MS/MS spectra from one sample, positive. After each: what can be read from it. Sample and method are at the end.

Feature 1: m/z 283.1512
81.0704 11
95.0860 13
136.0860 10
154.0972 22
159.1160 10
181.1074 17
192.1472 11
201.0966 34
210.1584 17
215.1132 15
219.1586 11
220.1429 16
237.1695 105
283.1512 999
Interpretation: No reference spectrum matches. Formula: undetermined. It comes off at 4.4 min.

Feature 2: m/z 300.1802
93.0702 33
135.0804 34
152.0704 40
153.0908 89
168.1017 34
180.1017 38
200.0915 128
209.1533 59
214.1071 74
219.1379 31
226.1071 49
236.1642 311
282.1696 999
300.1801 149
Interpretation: Composition C15H26NO5+; not identified further. It comes off at 4.4 min.

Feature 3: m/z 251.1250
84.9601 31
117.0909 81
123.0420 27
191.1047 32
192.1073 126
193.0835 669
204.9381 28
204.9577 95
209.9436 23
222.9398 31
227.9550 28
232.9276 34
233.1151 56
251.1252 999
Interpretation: Ion C12H20NaO4+, likely [M+Na]+ of C12H20O4; structure open. A better scan would help confirm this. It comes off at 4.6 min.
Assigned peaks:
- 117.0909 C6H13O2+
- 123.0420 C5H8NaO2+
- 191.1047 C10H16NaO2+
- 193.0835 C9H14NaO3+
- 233.1151 C12H18NaO3+
- 251.1252 C12H20NaO4+ (precursor)

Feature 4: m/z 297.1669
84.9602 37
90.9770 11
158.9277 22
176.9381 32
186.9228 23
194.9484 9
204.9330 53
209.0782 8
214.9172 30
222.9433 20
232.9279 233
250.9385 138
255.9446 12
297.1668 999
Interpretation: Reads as inorganic or metal-containing ion. It comes off at 4.6 min.

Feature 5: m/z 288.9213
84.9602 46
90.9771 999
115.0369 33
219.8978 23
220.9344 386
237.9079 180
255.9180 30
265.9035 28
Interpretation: Reads as inorganic or metal-containing ion. It comes off at 4.8 min.

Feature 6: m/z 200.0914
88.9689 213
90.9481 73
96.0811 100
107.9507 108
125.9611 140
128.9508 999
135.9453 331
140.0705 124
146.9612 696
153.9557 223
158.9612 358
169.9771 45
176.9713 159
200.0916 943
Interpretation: Ion formula probably C9H14NO4+. This spectrum alone may not be enough to confirm it. Some main peaks are unassigned, so the spectrum may be mixed. It comes off at 4.8 min.

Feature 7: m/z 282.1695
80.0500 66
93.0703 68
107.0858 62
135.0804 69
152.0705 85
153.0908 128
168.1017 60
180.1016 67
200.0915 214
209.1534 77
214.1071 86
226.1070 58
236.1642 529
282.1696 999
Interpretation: [M+H]+ of C15H23NO4; best candidate, uncertain: Dainic Acid A, CC(C)=CCC=C(C)C1CNC(C(=O)O)C1CC(=O)O. Class: Carboxylic acids and derivatives. It comes off at 4.8 min.
Assigned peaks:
- 80.0500 C5H6N+
- 93.0703 C7H9+
- 107.0858 C8H11+
- 135.0804 C9H11O+
- 152.0705 C8H10NO2+
- 153.0908 C9H13O2+
- 168.1017 C9H14NO2+
- 180.1016 C10H14NO2+
- 200.0915 C9H14NO4+
- 209.1534 C13H21O2+
- 214.1071 C10H16NO4+
- 226.1070 C11H16NO4+
- 236.1642 C14H22NO2+
- 282.1696 C15H24NO4+ (precursor)
Structure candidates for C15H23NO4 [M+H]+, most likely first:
- 56% Dainic Acid A, CC(C)=CCC=C(C)C1CNC(C(=O)O)C1CC(=O)O
- 44% none of these

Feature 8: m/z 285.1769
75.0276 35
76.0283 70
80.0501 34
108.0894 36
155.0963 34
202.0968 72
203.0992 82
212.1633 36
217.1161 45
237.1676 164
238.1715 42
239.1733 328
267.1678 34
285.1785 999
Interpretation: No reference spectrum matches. Formula: undetermined. Precursor loses H2O to 267.1678, CH2O2 to 239.1733, C5H8 to 217.1161. It comes off at 4.8 min.

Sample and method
MS platform: Q Exactive
Study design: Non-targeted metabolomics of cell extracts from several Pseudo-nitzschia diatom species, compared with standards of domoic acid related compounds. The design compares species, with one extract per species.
Preparation in this study: Cells extracted with 20% MeOH; supernatants enriched and desalted by PPL solid phase extraction. Q Exactive, top5 DDA MS/MS, positive mode.
Method: Q Exactive, positive mode, top5 DDA
Run type: standard
Title: Pseudonitzschia Cell Extracts 191228
